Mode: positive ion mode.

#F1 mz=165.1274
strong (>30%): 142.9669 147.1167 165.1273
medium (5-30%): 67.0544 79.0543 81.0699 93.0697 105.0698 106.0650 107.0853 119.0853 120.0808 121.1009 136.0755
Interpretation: Losses from the precursor: H2O to 147.1167, C2H6O to 119.0853. Low-mass fragments fit 147.1167 C11H15+, 121.1009 C9H13+, 120.0808 C8H10N+, 119.0853 C9H11+, 107.0853 C8H11+, 106.0650 C7H8N+, 105.0698 C8H9+, 93.0697 C7H9+, 81.0699 C6H9+, 79.0543 C6H7+, 67.0544 C5H7+. Elutes at 188 s.

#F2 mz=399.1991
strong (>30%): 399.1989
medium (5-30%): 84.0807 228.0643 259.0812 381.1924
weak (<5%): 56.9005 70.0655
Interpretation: Low-mass fragments fit 84.0807 C5H10N+, 70.0655 C4H8N+. Elutes at 180 s.

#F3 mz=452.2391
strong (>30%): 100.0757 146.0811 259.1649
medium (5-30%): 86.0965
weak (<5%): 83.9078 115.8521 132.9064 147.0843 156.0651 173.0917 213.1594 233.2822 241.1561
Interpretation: Ion C22H34N3O7+, likely [M+H]+ of C22H33N3O7; structure open. Elutes at 180 s.
Peak assignments: 86.0965 C5H12N+ | 100.0757 C5H10NO+ | 146.0811 C6H12NO3+ | 259.1649 C12H23N2O4+

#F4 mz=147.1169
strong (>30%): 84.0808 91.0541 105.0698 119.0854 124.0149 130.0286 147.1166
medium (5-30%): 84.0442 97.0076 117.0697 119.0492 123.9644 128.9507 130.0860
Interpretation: Losses from the precursor: C2H4 to 119.0854, C3H6 to 105.0698, C4H8 to 91.0541. Low-mass fragments fit 119.0854 C9H11+, 117.0697 C9H9+, 105.0698 C8H9+, 91.0541 C7H7+. Elutes at 189 s.

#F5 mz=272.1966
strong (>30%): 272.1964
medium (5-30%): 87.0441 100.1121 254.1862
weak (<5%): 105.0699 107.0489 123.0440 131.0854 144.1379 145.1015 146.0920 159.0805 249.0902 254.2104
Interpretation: Tentative composition C13H26N3O3+. This scan alone may not settle the call. Elutes at 194 s.
Peak assignments: 87.0441 C4H7O2+ | 100.1121 C6H14N+ | 105.0699 C8H9+ | 107.0489 C7H7O+ | 123.0440 C7H7O2+ | 131.0854 C10H11+ | 144.1379 C8H18NO+ | 145.1015 C11H13+ | 146.0920 C5H12N3O2+ | 254.1862 C13H24N3O2+ loss of H2O | 272.1964 C13H26N3O3+ precursor

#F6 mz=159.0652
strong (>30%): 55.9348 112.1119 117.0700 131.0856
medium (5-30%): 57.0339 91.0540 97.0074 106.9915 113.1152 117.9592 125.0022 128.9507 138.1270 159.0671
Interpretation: Tentative composition C7H11O4+. This scan alone may not settle the call. Elutes at 186 s.

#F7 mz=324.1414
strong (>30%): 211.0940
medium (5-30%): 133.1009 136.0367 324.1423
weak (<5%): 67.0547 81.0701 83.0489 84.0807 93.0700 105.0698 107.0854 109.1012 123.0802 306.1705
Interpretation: Ion C14H23NNaO6+, likely [M+Na]+ of C14H23NO6; structure open. Elutes at 187 s.
Peak assignments: 84.0807 C5H10N+ | 133.1009 C10H13+ | 136.0367 C5H7NNaO2+ | 211.0940 C9H16NaO4+ | 324.1423 C14H23NNaO6+ precursor

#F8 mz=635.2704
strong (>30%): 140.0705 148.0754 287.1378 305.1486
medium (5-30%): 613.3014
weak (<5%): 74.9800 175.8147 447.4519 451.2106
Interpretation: Tentative composition C31H41N2O12+. The selected precursor is its M+2 isotope peak. Elutes at 185 s.

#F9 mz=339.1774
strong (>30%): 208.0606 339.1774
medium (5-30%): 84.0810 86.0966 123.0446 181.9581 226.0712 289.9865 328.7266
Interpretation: Low-mass fragments fit 86.0966 C5H12N+, 84.0810 C5H10N+. Elutes at 186 s.

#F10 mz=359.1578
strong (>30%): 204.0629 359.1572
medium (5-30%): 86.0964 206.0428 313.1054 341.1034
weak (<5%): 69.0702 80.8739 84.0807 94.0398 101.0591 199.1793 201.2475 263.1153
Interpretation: Ion C17H24N2NaO5+, likely [M+Na]+ of C17H24N2O5; structure open. This scan alone may not settle the call. Elutes at 191 s.
Peak assignments: 69.0702 C5H9+ | 84.0807 C5H10N+ | 86.0964 C5H12N+ | 101.0591 C5H9O2+ | 204.0629 C9H11NNaO3+ | 206.0428 C8H9NNaO4+ | 313.1054 C16H18NaO5+ loss of CH6N2 | 359.1572 C17H24N2NaO5+ precursor

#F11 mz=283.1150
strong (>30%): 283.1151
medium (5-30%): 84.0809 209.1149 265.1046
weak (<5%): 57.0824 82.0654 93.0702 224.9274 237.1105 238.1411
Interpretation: Losses from the precursor: H2O to 265.1046, CH2O2 to 237.1105, C2H2O3 to 209.1149. Low-mass fragments fit 93.0702 C7H9+, 84.0809 C5H10N+, 82.0654 C5H8N+. Elutes at 183 s.

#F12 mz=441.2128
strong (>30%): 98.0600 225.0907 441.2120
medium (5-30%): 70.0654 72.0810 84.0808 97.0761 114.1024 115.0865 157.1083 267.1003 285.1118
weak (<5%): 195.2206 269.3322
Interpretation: Ion C23H29N4O5+, likely [M+H]+ of C23H28N4O5; structure open. Elutes at 184 s.
Structure candidates for C23H28N4O5 [M+H]+, most likely first: N=C(N)NCCCCNC(=O)C1c2cc(CCC(=O)O)ccc2OC1c1ccc(O)cc1 (in silico) 13% | N=C(N)NCCCCNC(=O)C1C(c2ccc(O)cc2)C(C(=O)O)C1c1ccc(O)cc1 (in silico) 3% | other 84%
Peak assignments: 70.0654 C4H8N+ | 72.0810 C4H10N+ | 84.0808 C5H10N+ | 97.0761 C5H9N2+ | 98.0600 C5H8NO+ | 114.1024 C5H12N3+ | 115.0865 C5H11N2O+ | 157.1083 C6H13N4O+ | 225.0907 C15H13O2+ | 267.1003 C15H13N3O2+• | 285.1118 C17H17O4+ | 441.2120 C23H29N4O5+ precursor

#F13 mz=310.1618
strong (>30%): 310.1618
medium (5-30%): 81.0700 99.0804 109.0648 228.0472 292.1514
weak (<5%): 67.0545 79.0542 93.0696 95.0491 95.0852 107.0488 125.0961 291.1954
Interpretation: Ion C14H25NNaO5+, likely [M+Na]+ of C14H25NO5; structure open. Another ion of the same compound would help confirm this. Elutes at 186 s.
Peak assignments: 67.0545 C5H7+ | 79.0542 C6H7+ | 81.0700 C6H9+ | 93.0696 C7H9+ | 95.0491 C6H7O+ | 95.0852 C7H11+ | 99.0804 C6H11O+ | 107.0488 C7H7O+ | 109.0648 C7H9O+ | 125.0961 C8H13O+ | 292.1514 C14H23NNaO4+ loss of H2O | 310.1618 C14H25NNaO5+ precursor

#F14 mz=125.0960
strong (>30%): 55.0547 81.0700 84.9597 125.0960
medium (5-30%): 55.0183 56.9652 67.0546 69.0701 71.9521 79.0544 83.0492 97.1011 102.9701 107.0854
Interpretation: Ion C8H13O+, likely [M+H]+ of C8H12O; structure open. Elutes at 194 s.
Peak assignments: 55.0183 C3H3O+ loss of C5H10 | 55.0547 C4H7+ loss of C4H6O | 67.0546 C5H7+ loss of C3H6O | 69.0701 C5H9+ loss of C3H4O | 79.0544 C6H7+ loss of C2H6O | 81.0700 C6H9+ loss of C2H4O | 83.0492 C5H7O+ loss of C3H6 | 97.1011 C7H13+ loss of CO | 107.0854 C8H11+ loss of H2O | 125.0960 C8H13O+ precursor

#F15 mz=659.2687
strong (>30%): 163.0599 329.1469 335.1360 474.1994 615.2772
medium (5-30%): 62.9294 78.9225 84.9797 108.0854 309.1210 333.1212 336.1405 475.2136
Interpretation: Tentative composition C33H40N4NaO9+. Elutes at 188 s.
Peak assignments: 163.0599 C6H11O5+ | 309.1210 C16H18N2NaO3+ | 329.1469 C16H22N2NaO4+ | 333.1212 C18H18N2NaO3+ | 335.1360 C18H20N2NaO3+ | 474.1994 C25H29N3NaO5+ | 615.2772 C32H40N4NaO7+ loss of CO2

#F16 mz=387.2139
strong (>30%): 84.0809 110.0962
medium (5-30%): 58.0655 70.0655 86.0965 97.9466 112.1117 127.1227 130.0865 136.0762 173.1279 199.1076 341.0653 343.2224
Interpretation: Low-mass fragments fit 130.0865 C6H12NO2+, 127.1227 C7H15N2+, 112.1117 C7H14N+, 110.0962 C7H12N+, 86.0965 C5H12N+, 84.0809 C5H10N+, 70.0655 C4H8N+, 58.0655 C3H8N+. Elutes at 179 s.

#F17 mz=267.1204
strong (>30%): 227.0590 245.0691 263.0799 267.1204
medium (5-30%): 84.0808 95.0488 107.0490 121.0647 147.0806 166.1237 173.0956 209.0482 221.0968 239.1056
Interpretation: Low-mass fragments fit 95.0488 C6H7O+, 84.0808 C5H10N+. Elutes at 194 s.

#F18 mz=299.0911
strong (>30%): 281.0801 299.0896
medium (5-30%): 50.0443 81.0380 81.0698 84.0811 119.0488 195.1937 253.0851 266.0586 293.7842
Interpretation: Losses from the precursor: H2O to 281.0801, CH2O2 to 253.0851. Low-mass fragments fit 84.0811 C5H10N+, 81.0698 C6H9+. Elutes at 190 s.

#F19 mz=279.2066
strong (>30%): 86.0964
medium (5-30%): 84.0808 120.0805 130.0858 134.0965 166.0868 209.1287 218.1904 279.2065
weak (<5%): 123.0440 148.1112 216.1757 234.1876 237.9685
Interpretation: Tentative composition C16H27N2O2+. This scan alone may not settle the call. Elutes at 192 s.
Peak assignments: 84.0808 C5H10N+ | 86.0964 C5H12N+ | 120.0805 C8H10N+ | 130.0858 C6H12NO2+ | 134.0965 C9H12N+ | 148.1112 C10H14N+ | 166.0868 C9H12NO2+ | 209.1287 C11H17N2O2+ loss of C5H10 | 218.1904 C15H24N+ loss of CH3NO2 | 279.2065 C16H27N2O2+ precursor

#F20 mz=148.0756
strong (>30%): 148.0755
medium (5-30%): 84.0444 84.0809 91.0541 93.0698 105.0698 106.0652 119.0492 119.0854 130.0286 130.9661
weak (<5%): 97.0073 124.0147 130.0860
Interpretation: The ion is C9H10NO+. Elutes at 181 s.

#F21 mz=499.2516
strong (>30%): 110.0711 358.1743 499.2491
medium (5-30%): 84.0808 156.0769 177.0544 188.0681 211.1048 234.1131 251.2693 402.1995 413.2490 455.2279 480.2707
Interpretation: Low-mass fragments fit 156.0769 C6H10N3O2+, 110.0711 C5H8N3+, 84.0808 C5H10N+. Elutes at 187 s.

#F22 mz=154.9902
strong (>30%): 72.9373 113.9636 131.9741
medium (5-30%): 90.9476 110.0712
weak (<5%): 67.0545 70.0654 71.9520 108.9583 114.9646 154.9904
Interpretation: Reads as inorganic or metal-containing ion. Elutes at 185 s.

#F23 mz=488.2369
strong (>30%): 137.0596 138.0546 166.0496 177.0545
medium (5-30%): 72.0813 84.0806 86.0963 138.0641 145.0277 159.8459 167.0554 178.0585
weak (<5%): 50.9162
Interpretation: Low-mass fragments fit 138.0546 C7H8NO2+, 86.0963 C5H12N+, 84.0806 C5H10N+, 72.0813 C4H10N+. Elutes at 192 s.

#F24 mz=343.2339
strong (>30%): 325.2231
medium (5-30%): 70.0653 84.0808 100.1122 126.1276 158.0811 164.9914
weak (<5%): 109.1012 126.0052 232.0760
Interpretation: Losses from the precursor: H2O to 325.2231. Ranked ion formulas (unconfirmed): C16H31N4O4+ (score 0.88, explains 84%). If right, neutral C16H30N4O4, [M+H]+. Under C16H31N4O4+: main product ions: 325.2231 C16H29N4O3+, 158.0811 C7H12NO3+, 126.1276 C8H16N+, 109.1012 C8H13+, 100.1122 C6H14N+, 84.0808 C5H10N+, 70.0653 C4H8N+. Elutes at 185 s.

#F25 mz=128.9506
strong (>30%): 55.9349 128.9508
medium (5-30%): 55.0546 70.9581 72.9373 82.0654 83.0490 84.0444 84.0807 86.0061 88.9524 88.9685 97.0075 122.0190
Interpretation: Reads as inorganic or metal-containing ion. Elutes at 190 s.

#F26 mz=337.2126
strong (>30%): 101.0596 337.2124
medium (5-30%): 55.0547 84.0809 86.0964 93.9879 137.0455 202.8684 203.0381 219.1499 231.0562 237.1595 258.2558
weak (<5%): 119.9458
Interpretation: Tentative composition C18H29N2O4+. This scan alone may not settle the call. Elutes at 183 s.
Peak assignments: 55.0547 C4H7+ | 84.0809 C5H10N+ | 86.0964 C5H12N+ | 101.0596 C5H9O2+ | 219.1499 C13H19N2O+ | 237.1595 C13H21N2O2+ | 337.2124 C18H29N2O4+ precursor

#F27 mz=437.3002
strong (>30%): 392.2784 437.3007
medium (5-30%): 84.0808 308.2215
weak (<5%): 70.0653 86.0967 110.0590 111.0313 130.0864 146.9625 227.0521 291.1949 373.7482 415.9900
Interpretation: Losses from the precursor: CH3NO to 392.2784. Ranked ion formulas (unconfirmed): C24H41N2O5+ (score 0.72, explains 65%). If right, neutral C24H40N2O5, [M+H]+. Under C24H41N2O5+: main product ions: 392.2784 C23H38NO4+, 308.2215 C18H30NO3+, 291.1949 C18H27O3+, 130.0864 C6H12NO2+, 110.0590 C6H8NO+, 86.0967 C5H12N+, 84.0808 C5H10N+, 70.0653 C4H8N+. Elutes at 189 s.

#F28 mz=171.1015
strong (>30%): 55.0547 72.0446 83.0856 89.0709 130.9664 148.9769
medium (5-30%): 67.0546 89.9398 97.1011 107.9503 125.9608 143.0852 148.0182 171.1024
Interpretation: The ion is C9H15O3+. Some main peaks are unassigned, so the spectrum may be mixed. Elutes at 195 s.

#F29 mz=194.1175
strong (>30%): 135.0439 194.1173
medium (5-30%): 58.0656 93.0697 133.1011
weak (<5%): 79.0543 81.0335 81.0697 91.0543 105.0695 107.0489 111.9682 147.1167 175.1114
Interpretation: [M]+ of C11H16NO2; a weak lead is (4-carboxyphenyl)methyl-trimethylazanium, C[N+](C)(C)Cc1ccc(C(=O)O)cc1 or something close to it. Elutes at 189 s.
Structure candidates for C11H16NO2 [M]+, most likely first: (4-carboxyphenyl)methyl-trimethylazanium, C[N+](C)(C)Cc1ccc(C(=O)O)cc1 48% | (3-carboxyphenyl)methyl-trimethylazanium, C[N+](C)(C)Cc1cccc(C(=O)O)c1 6% | other 46%
Peak assignments: 58.0656 C3H8N+ | 81.0335 C5H5O+ | 81.0697 C6H9+ | 93.0697 C7H9+ | 107.0489 C7H7O+ loss of C4H9NO | 133.1011 C10H13+ loss of CH3NO2 | 135.0439 C8H7O2+ loss of C3H9N | 194.1173 C11H16NO2+ precursor

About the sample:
Organism or sample type: Mus musculus
Instrument: Q Exactive
Sample: treatment: BBS (control); extract: methanol-water (1:1); time: necropsy; latitude and longitude as deposited: 42.06 N, 87.67 W; strain: C57BL/6N; material: stool; sleep: ad libitum; method: C18 reverse phase, positive mode, Q Exactive
Dataset: ONR Primary - Stool
Repository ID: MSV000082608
